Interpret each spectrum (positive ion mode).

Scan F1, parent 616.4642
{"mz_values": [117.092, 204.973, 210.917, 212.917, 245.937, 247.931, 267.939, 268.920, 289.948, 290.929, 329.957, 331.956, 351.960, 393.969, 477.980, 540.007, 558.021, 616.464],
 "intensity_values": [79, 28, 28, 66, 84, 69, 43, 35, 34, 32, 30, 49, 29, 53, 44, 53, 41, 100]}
Ion formula probably C30H66NO11+. A better scan would help confirm this. Much of the strong signal is not assigned to this ion. RT 296 s.

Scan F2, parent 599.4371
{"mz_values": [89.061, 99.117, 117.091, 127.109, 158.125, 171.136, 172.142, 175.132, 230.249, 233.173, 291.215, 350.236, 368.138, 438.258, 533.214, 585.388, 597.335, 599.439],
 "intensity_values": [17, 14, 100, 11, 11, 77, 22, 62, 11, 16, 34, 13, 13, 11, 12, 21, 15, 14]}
Ion formula probably C30H63O11+. Much of the strong signal is not assigned to this ion. RT 296 s.

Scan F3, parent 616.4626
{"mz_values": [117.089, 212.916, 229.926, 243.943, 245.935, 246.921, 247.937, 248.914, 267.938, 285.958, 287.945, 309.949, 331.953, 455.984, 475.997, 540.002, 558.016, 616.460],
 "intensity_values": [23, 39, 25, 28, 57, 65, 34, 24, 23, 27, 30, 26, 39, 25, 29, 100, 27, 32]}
Ion formula probably C30H66NO11+. A better scan would help confirm this. Much of the strong signal is not assigned to this ion. RT 296 s.

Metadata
Organism or sample type: Homo sapiens
Acquired on: maXis
Study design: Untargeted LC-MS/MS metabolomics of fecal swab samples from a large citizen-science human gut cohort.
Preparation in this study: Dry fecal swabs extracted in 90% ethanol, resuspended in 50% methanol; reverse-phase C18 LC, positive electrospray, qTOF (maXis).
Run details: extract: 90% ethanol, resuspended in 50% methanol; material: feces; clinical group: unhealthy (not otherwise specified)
Data set: AmericanGut3K dataset
Tags: Fecal
Accession: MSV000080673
